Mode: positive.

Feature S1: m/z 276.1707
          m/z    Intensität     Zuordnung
      99.9874            28
     117.9982            32
     137.1079            34    C8H13N2+
     138.0920            19    C8H12NO+
     139.0870            29   C7H11N2O+
     188.1079            14 C12H14NO+ (C3H8N2O lost)
     190.1226            14 C12H16NO+ (C3H6N2O lost)
     231.1511            20
     233.1658            22 C14H21N2O+ (HNCO lost)
     244.1172            14
     258.1533            31
     259.1180            22
     259.1437           147 C15H19N2O2+ (NH3 lost)
     276.1713           999 C15H22N3O2+ precursor
Annotation: Best ion formula, uncertain: C15H22N3O2+. Confidence 0.84. Observed at 3.5 min.

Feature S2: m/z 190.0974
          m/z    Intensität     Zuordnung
     121.9660            13
     123.0442             6
     127.0752             5
     145.0758            14 C9H9N2+ (CH3NO lost)
     148.0864             7 C8H10N3+ (C2H2O lost)
     149.0231            14
     162.0908             5
     167.0558             9
     169.0353             7
     172.0868           116 C10H10N3+ (H2O lost)
     173.0816             5
     190.0974           999 C10H12N3O+ precursor
Annotation: Likely formula C10H11N3O ([M+H]+, ion C10H12N3O+). A better scan would help confirm this. Confidence 0.85. Observed at 3.6 min.

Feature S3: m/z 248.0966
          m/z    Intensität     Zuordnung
     165.0229            44 C6H5N4S+ (C5H9N lost)
     175.0982            20 C9H11N4+ (C2H3NS lost)
     182.0499            23 C6H8N5S+ (C5H6 lost)
     189.1022            17
     200.0932            23 C10H10N5+ (CH4S lost)
     205.0545            69 C9H9N4S+ (C2H5N lost)
     213.1014            36  C11H11N5+•
     216.0479            34
     219.0707            36 C10H11N4S+ (CH3N lost)
     230.1167            18
     230.1312            26
     231.0702           340 C11H11N4S+ (NH3 lost)
     231.1160            16
     248.0968           999 C11H14N5S+ precursor
Annotation: Best ion formula, uncertain: C11H14N5S+. Confidence 0.63. Observed at 3.7 min.

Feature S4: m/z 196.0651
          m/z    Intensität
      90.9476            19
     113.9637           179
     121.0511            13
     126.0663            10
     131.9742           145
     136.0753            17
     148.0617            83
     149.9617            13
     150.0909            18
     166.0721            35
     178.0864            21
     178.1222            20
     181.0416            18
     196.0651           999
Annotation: Likely formula C7H9N5S ([M+H]+, ion C7H10N5S+). Observed at 3.8 min.

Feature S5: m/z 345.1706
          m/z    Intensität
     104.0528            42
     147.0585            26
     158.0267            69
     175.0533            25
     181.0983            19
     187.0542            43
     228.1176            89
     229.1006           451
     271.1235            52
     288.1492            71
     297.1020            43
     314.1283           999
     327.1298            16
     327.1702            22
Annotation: Candidate ion formulas, none certain: C21H21N4O+ (55% of fragment height). Top candidate: [M+H]+ of C21H20N4O. If C21H21N4O+: peaks explained: 314.1283 C20H16N3O+, 288.1492 C19H18N3+, 271.1235 C19H15N2+, 229.1006 C18H13+. Losses from the precursor: CH5N to 314.1283. Observed at 3.9 min.

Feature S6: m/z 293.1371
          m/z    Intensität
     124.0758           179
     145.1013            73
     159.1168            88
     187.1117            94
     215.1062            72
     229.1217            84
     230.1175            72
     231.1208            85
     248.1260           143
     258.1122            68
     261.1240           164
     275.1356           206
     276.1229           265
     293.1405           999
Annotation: Losses from the precursor: CH2O2 + H2O to 229.1217. Low-mass fragments fit 159.1168 C12H15+, 145.1013 C11H13+, 124.0758 C7H10NO+. Observed at 4.4 min.

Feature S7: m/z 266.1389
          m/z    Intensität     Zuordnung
     107.0858            53      C8H11+
     124.0759            58    C7H10NO+
     149.0962            51    C10H13O+
     178.1233            45 C11H16NO+ (C3H4O3 lost)
     203.1071            54 C13H15O2+ (CH5NO2 lost)
     206.0818            54 C11H12NO3+ (C3H8O lost)
     206.1195            56
     220.1324            65 C13H18NO2+ (CH2O2 lost)
     224.1284            52 C12H18NO3+ (C2H2O lost)
     234.0771            62
     248.1286           146 C14H18NO3+ (H2O lost)
     248.1636           121
     249.1114           126 C14H17O4+ (NH3 lost)
     266.1396           999 C14H20NO4+ precursor
Annotation: Best ion formula, uncertain: C14H20NO4+. Confidence 0.75. Observed at 5.4 min.

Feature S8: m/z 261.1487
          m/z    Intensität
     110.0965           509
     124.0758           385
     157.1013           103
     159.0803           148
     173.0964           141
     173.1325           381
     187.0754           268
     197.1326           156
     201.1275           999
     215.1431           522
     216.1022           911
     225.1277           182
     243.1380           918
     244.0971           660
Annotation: Losses from the precursor: H2O to 243.1380, 2 H2O to 225.1277, CH2O2 to 215.1431, C2H4O2 to 201.1275. Low-mass fragments fit 173.1325 C13H17+, 157.1013 C12H13+, 124.0758 C7H10NO+, 110.0965 C7H12N+. Observed at 5.4 min.

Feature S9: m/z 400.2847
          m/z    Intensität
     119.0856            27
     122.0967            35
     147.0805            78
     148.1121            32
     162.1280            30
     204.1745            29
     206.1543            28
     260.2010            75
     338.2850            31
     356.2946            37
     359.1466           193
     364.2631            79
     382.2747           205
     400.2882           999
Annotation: Losses from the precursor: H2O to 382.2747, 2 H2O to 364.2631, CO2 to 356.2946. Low-mass fragments fit 162.1280 C11H16N+, 148.1121 C10H14N+, 122.0967 C8H12N+, 119.0856 C9H11+. Observed at 5.5 min.

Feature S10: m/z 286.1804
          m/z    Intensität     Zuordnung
     184.1127            50    C13H14N+
     198.1272            40 C14H16N+ (C4H8O2 lost)
     209.1198            37
     211.1360            44
     213.1521            33
     223.1326            32
     224.1435            33 C16H18N+ (C2H6O2 lost)
     226.1595           120 C16H20N+ (C2H4O2 lost)
     240.1744            41 C17H22N+ (CH2O2 lost)
     244.1162           210
     266.1540            69
     268.1701           506 C18H22NO+ (H2O lost)
     269.1410            41
     286.1808           999 C18H24NO2+ precursor
Annotation: Likely formula C18H23NO2 ([M+H]+, ion C18H24NO2+). Confidence 0.72. Observed at 6.2 min.

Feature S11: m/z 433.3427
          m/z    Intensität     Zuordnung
      84.0809           326     C5H10N+
     102.0547            18
     105.0699            17
     112.0756            12
     114.0914           216    C6H12NO+
     125.1072            21
     142.0864            55   C7H12NO2+
     143.1180           999   C7H15N2O+
     196.1370            13
     211.1806           474  C12H23N2O+
     365.2806            24
     381.8543            14
     397.1598            46
     433.3431           460 C26H45N2O3+ precursor
Annotation: Best ion formula, uncertain: C26H45N2O3+. Confidence 0.64. Observed at 6.2 min.

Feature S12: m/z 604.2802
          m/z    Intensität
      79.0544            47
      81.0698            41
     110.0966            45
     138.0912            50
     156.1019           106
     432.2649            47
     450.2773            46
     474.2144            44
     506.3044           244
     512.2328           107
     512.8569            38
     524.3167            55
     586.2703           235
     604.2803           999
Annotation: Losses from the precursor: H2O to 586.2703, H3PO4 to 506.3044. Low-mass fragments fit 156.1019 C8H14NO2+, 138.0912 C8H12NO+, 110.0966 C7H12N+, 81.0698 C6H9+, 79.0544 C6H7+. Observed at 6.6 min.

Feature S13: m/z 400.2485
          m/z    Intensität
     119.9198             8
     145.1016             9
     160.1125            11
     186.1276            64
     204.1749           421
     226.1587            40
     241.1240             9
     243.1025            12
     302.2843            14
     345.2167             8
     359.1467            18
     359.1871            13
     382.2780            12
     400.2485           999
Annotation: Candidate ion formulas, none certain: C24H34NO4+ (67% of fragment height). Top candidate: [M+H]+ of C24H33NO4. If C24H34NO4+: main product ions: 226.1587 C16H20N+, 204.1749 C14H22N+, 186.1276 C13H16N+. Observed at 6.9 min.

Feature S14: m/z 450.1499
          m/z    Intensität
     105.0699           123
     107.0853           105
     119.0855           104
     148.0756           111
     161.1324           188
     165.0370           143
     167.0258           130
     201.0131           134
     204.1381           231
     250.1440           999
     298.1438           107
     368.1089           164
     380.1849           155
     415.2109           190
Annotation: Low-mass fragments fit 161.1324 C12H17+, 119.0855 C9H11+, 107.0853 C8H11+, 105.0699 C8H9+. Observed at 8.1 min.

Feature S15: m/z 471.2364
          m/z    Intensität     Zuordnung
      95.0856           131      C7H11+
     107.0853           104      C8H11+
     109.1009           137      C8H13+
     119.0856           150      C9H11+
     121.1011           119      C9H13+
     133.1011           162     C10H13+
     145.1015           112     C11H13+
     147.1171           124     C11H15+
     157.1011           130     C12H13+
     159.1172           112     C12H15+
     171.1164           121     C13H15+
     185.1329           109     C14H17+
     453.2248           121
     471.2373           999 C27H35O7+ precursor
Annotation: Best ion formula, uncertain: C27H35O7+. A better scan would help confirm this. Confidence 0.78. Observed at 8.7 min.

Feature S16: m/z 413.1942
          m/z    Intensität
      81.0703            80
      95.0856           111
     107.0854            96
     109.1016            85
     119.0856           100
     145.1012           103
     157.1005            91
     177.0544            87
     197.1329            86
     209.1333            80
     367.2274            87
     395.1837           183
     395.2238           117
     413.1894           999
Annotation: Losses from the precursor: H2O to 395.1837. Low-mass fragments fit 145.1012 C11H13+, 119.0856 C9H11+, 109.1016 C8H13+, 107.0854 C8H11+, 95.0856 C7H11+, 81.0703 C6H9+. Observed at 8.8 min.

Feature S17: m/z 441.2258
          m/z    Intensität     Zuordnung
      93.0700           119       C7H9+
      95.0856            96      C7H11+
     105.0701            81       C8H9+
     107.0852           111      C8H11+
     119.0855            81      C9H11+
     121.1011           108      C9H13+
     123.0802            85     C8H11O+
     133.1013            72     C10H13+
     135.0799            81     C9H11O+
     145.1010            75     C11H13+
     157.1013            88     C12H13+
     159.1174            79     C12H15+
     423.2147            91
     441.2267           999 C26H33O6+ precursor
Annotation: Best ion formula, uncertain: C26H33O6+. Possibly formed in the source. Confidence 0.52. Observed at 9.3 min.

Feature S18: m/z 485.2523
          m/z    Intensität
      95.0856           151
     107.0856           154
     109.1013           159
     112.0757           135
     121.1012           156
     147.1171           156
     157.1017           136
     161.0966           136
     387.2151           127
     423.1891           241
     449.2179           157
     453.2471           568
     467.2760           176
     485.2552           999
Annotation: Low-mass fragments fit 157.1017 C12H13+, 147.1171 C11H15+, 121.1012 C9H13+, 112.0757 C6H10NO+, 109.1013 C8H13+, 107.0856 C8H11+, 95.0856 C7H11+. Observed at 9.4 min.

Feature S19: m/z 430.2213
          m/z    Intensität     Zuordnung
      81.0701           109       C6H9+
      95.0855            87      C7H11+
     107.0855            60      C8H11+
     109.1013            86      C8H13+
     119.0855            51      C9H11+
     137.1325           112     C10H17+
     159.1166            52     C12H15+
     192.0297            67    C9H6NO4+
     208.0239            50    C9H6NO5+
     220.0239            78   C10H6NO5+
     384.2194            67
     395.2238            84
     412.2144           194
     430.2238           999 C24H32NO6+ precursor
Annotation: Likely formula C24H31NO6 ([M+H]+, ion C24H32NO6+). A better scan would help confirm this. Confidence 0.75. Observed at 9.6 min.

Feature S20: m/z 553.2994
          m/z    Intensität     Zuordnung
     121.0646           537      C8H9O+
     145.1013           166     C11H13+
     163.1119           519    C11H15O+
     165.0910           460   C10H13O2+
     181.1223           999   C11H17O2+
     193.0497           176    C10H9O4+
     217.1224           366   C14H17O2+
     303.1227           161   C17H19O5+
     361.2367           158   C22H33O4+
     373.1652           584
     391.1749           185   C21H27O7+
     481.2569           214 C29H37O6+ (H8O4 lost)
     499.2690           755 C29H39O7+ (3 H2O lost)
     517.2814           234 C29H41O8+ (2 H2O lost)
Annotation: Best ion formula, uncertain: C29H45O10+. Confidence 0.60. Observed at 10.4 min.

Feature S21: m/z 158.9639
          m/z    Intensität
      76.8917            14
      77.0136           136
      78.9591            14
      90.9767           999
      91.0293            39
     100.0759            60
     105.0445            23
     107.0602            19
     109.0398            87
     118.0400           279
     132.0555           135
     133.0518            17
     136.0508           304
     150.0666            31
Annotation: Unassigned. Observed at 11.9 min.

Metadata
Source given for the study: environmental samples
Instrument: Q Exactive
Preparation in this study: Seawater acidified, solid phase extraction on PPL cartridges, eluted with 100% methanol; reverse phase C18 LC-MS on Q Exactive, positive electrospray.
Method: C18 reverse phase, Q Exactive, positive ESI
Extract: solid phase extraction (PPL), methanol
Setting: oxycline
Material: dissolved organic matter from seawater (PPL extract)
Dataset: Lab ETNP 2017 and 2018
Keywords: DOM, marine metabolomes
MassIVE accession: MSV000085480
